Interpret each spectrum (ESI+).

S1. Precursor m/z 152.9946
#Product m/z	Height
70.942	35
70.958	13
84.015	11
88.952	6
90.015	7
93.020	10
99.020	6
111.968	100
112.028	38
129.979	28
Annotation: Reads as inorganic or metal-containing ion. A better scan would help confirm this. Retention time: 13.1 min.

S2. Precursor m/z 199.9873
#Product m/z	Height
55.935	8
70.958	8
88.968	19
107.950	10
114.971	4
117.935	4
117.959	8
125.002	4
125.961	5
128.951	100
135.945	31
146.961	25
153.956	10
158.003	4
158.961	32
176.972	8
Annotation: Reads as inorganic or metal-containing ion. Retention time: 13.1 min.

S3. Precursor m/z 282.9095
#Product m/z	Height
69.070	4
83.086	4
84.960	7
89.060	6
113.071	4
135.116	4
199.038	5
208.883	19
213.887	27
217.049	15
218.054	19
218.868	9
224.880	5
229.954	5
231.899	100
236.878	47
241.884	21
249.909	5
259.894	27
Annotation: Reads as inorganic or metal-containing ion. Retention time: 13.1 min.

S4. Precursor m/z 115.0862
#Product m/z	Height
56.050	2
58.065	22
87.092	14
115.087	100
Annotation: [M+H]+ of C5H10N2O; best candidate, uncertain: 1,3-Dimethyl-2-imidazolidinone, CN1CCN(C)C1=O. Retention time: 13.1 min.
Peak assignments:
- 115.087: C5H11N2O+ precursor
- 87.092: C4H11N2+ (loss of CO)
- 58.065: C3H8N+ (loss of C2H3NO)
- 56.050: C3H6N+ (loss of C2H5NO)
Ranked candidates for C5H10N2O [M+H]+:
- 1,3-Dimethyl-2-imidazolidinone, CN1CCN(C)C1=O (0.68)
- 1-methylpiperazin-2-one, CN1CCNCC1=O (0.07)
- other (0.25)

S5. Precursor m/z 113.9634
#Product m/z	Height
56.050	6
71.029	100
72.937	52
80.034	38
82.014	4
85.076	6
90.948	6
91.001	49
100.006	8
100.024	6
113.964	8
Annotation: Probably not a sample metabolite as such: iron adduct ion, FeC2H4NO+. A better scan would help confirm this. Retention time: 13.1 min.

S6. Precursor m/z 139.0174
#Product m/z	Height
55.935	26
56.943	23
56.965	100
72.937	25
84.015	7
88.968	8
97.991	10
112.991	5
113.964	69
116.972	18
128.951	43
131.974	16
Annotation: Reads as inorganic or metal-containing ion. Retention time: 13.1 min.

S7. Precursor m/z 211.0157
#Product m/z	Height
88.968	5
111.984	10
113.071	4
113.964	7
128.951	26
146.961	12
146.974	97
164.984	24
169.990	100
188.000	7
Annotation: Reads as inorganic or metal-containing ion. Retention time: 13.1 min.

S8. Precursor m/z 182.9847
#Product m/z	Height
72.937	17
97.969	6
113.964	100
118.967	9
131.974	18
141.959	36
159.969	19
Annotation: Reads as inorganic or metal-containing ion. Retention time: 13.1 min.

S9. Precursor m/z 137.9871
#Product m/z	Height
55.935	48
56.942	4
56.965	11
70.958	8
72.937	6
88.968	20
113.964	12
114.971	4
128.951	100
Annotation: Reads as inorganic or metal-containing ion. Retention time: 13.1 min.

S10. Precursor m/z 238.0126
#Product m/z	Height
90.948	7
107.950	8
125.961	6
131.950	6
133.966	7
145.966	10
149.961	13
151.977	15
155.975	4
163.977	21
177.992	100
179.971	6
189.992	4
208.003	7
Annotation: Reads as inorganic or metal-containing ion. Retention time: 13.1 min.

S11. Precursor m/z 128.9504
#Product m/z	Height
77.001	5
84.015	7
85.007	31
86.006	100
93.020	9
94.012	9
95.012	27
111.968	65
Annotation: Reads as inorganic or metal-containing ion. A better scan would help confirm this. Retention time: 13.1 min.

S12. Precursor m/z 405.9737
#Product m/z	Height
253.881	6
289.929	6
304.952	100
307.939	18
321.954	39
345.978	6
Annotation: Reads as inorganic or metal-containing ion. Retention time: 13.1 min.

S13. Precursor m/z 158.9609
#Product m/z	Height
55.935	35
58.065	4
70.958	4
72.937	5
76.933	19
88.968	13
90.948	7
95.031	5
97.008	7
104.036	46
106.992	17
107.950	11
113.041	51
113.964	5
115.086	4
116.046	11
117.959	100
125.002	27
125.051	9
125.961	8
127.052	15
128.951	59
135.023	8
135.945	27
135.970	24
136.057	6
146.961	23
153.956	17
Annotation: Reads as inorganic or metal-containing ion. A better scan would help confirm this. Retention time: 13.1 min.

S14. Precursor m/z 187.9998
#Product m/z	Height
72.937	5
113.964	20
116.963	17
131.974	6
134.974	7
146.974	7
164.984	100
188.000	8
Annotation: Reads as inorganic or metal-containing ion. Retention time: 13.1 min.

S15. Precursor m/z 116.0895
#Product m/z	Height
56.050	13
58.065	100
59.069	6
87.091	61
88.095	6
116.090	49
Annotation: [M+H]+ of C5H10N2O; best candidate, uncertain: 1,3-Dimethyl-2-imidazolidinone, CN1CCN(C)C1=O. The selected precursor is its M+1 isotope peak. Retention time: 13.1 min.

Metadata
Species: Mandrillus sphinx
MS platform: Q Exactive
Sample: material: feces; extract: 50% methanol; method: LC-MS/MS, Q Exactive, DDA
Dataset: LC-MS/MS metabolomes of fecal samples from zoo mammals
Keywords: Feces
